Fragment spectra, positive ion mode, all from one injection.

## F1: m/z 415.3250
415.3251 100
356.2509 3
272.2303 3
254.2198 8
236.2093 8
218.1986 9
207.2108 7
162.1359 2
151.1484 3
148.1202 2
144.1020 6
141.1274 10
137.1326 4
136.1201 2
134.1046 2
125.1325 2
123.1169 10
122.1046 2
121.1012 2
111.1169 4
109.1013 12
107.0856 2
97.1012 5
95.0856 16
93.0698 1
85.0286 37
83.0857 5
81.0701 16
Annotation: Small ions: 151.1484 C11H19+, 144.1020 C7H14NO2+, 141.1274 C9H17O+, 137.1326 C10H17+, 125.1325 C9H17+, 123.1169 C9H15+, 121.1012 C9H13+, 111.1169 C8H15+, 109.1013 C8H13+, 97.1012 C7H13+, 95.0856 C7H11+, 85.0286 C4H5O2+, 83.0857 C6H11+, 81.0701 C6H9+. Formula: undetermined. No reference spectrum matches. It comes off at 9.2 min.

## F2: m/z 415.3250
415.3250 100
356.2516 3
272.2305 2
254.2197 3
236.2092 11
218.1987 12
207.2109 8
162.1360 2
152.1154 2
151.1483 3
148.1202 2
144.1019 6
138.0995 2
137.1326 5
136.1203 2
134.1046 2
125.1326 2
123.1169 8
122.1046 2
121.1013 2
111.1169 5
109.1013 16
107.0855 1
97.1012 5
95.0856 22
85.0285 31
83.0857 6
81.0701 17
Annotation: Small ions: 151.1483 C11H19+, 144.1019 C7H14NO2+, 137.1326 C10H17+, 125.1326 C9H17+, 123.1169 C9H15+, 121.1013 C9H13+, 111.1169 C8H15+, 109.1013 C8H13+, 97.1012 C7H13+, 95.0856 C7H11+, 85.0285 C4H5O2+, 83.0857 C6H11+, 81.0701 C6H9+. Formula: undetermined. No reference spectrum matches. It comes off at 9.3 min.

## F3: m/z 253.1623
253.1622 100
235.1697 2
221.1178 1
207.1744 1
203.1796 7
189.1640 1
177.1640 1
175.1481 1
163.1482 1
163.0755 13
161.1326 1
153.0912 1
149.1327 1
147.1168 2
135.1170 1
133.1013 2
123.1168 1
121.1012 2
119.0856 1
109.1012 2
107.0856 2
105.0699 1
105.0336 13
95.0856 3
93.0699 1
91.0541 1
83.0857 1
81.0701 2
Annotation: Small ions: 163.1482 C12H19+, 161.1326 C12H17+, 147.1168 C11H15+, 135.1170 C10H15+, 133.1013 C10H13+, 123.1168 C9H15+, 121.1012 C9H13+, 119.0856 C9H11+, 109.1012 C8H13+, 107.0856 C8H11+, 105.0699 C8H9+, 95.0856 C7H11+, 93.0699 C7H9+, 91.0541 C7H7+, 83.0857 C6H11+, 81.0701 C6H9+. Formula: undetermined. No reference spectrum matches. It comes off at 9.4 min.

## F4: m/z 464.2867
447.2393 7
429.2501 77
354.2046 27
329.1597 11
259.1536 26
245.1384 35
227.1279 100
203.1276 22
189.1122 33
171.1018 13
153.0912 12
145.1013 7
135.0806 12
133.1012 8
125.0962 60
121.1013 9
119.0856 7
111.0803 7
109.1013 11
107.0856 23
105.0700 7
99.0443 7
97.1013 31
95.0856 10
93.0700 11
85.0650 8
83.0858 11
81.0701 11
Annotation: Losses from the precursor: H2O + NH3 to 429.2501. Small ions: 171.1018 C9H15O3+, 153.0912 C9H13O2+, 145.1013 C11H13+, 135.0806 C9H11O+, 133.1012 C10H13+, 125.0962 C8H13O+, 121.1013 C9H13+, 119.0856 C9H11+, 111.0803 C7H11O+, 109.1013 C8H13+, 107.0856 C8H11+, 105.0700 C8H9+, 99.0443 C5H7O2+, 97.1013 C7H13+, 95.0856 C7H11+, 93.0700 C7H9+, 85.0650 C5H9O+, 83.0858 C6H11+, 81.0701 C6H9+. Formula candidates: C22H42NO9+, score 0.38. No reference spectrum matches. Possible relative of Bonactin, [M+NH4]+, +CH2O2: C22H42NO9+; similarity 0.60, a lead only. It comes off at 9.4 min.

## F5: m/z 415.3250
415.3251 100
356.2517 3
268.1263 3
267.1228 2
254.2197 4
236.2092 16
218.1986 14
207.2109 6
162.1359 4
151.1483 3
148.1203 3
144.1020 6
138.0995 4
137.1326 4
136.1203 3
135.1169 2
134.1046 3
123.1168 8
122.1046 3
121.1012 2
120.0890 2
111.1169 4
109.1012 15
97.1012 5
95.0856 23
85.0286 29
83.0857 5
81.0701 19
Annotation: Losses from the precursor: C3H9N to 356.2517. Small ions: 151.1483 C11H19+, 144.1020 C7H14NO2+, 137.1326 C10H17+, 135.1169 C10H15+, 123.1168 C9H15+, 121.1012 C9H13+, 111.1169 C8H15+, 109.1012 C8H13+, 97.1012 C7H13+, 95.0856 C7H11+, 85.0286 C4H5O2+, 83.0857 C6H11+, 81.0701 C6H9+. Formula: undetermined. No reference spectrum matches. It comes off at 9.4 min.

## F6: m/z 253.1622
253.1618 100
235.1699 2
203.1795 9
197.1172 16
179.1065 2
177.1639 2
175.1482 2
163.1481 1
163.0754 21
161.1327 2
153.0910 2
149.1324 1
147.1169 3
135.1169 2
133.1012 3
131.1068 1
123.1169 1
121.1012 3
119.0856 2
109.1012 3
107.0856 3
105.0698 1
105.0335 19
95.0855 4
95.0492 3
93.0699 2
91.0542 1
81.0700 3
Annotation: Small ions: 163.1481 C12H19+, 161.1327 C12H17+, 149.1324 C11H17+, 147.1169 C11H15+, 135.1169 C10H15+, 133.1012 C10H13+, 123.1169 C9H15+, 121.1012 C9H13+, 119.0856 C9H11+, 109.1012 C8H13+, 107.0856 C8H11+, 105.0698 C8H9+, 95.0855 C7H11+, 95.0492 C6H7O+, 93.0699 C7H9+, 81.0700 C6H9+. Formula: undetermined. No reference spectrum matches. It comes off at 9.6 min.

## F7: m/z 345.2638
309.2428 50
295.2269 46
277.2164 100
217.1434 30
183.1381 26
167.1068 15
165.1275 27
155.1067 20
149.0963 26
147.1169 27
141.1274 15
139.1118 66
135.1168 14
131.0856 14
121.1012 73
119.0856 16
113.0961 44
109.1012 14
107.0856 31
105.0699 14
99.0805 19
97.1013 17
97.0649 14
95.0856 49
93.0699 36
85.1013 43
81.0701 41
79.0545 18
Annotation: Tentatively the lipid FA 18:1;O3 methyl ester (C19H36O5, [M+H]+). It comes off at 9.7 min.
Peaks: 309.2428 = C19H33O3+ loss of 2 H2O; 295.2269 = C18H31O3+ loss of CH6O2; 277.2164 = C18H29O2+ loss of CH8O3; 217.1434 = C11H21O4+; 183.1381 = C11H19O2+; 167.1068 = C10H15O2+; 165.1275 = C11H17O+; 155.1067 = C9H15O2+; 149.0963 = C10H13O+; 147.1169 = C11H15+; 141.1274 = C9H17O+; 139.1118 = C9H15O+; 135.1168 = C10H15+; 131.0856 = C10H11+; 121.1012 = C9H13+; 119.0856 = C9H11+; 113.0961 = C7H13O+; 109.1012 = C8H13+; 107.0856 = C8H11+; 105.0699 = C8H9+; 99.0805 = C6H11O+; 97.1013 = C7H13+; 97.0649 = C6H9O+; 95.0856 = C7H11+; 93.0699 = C7H9+; 85.1013 = C6H13+; 81.0701 = C6H9+; 79.0545 = C6H7+

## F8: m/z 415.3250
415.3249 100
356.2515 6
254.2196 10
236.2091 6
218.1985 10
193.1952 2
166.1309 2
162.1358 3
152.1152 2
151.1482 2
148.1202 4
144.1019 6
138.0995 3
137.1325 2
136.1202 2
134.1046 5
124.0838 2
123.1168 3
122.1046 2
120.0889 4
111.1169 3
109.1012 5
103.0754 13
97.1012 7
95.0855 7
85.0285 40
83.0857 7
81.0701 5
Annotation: Losses from the precursor: C3H9N to 356.2515. Small ions: 144.1019 C7H14NO2+, 123.1168 C9H15+, 111.1169 C8H15+, 109.1012 C8H13+, 103.0754 C5H11O2+, 97.1012 C7H13+, 95.0855 C7H11+, 85.0285 C4H5O2+, 83.0857 C6H11+, 81.0701 C6H9+. Formula: undetermined. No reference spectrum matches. It comes off at 9.7 min.

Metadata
Source given for the study: environmental samples
Mass spectrometer: Q Exactive
Study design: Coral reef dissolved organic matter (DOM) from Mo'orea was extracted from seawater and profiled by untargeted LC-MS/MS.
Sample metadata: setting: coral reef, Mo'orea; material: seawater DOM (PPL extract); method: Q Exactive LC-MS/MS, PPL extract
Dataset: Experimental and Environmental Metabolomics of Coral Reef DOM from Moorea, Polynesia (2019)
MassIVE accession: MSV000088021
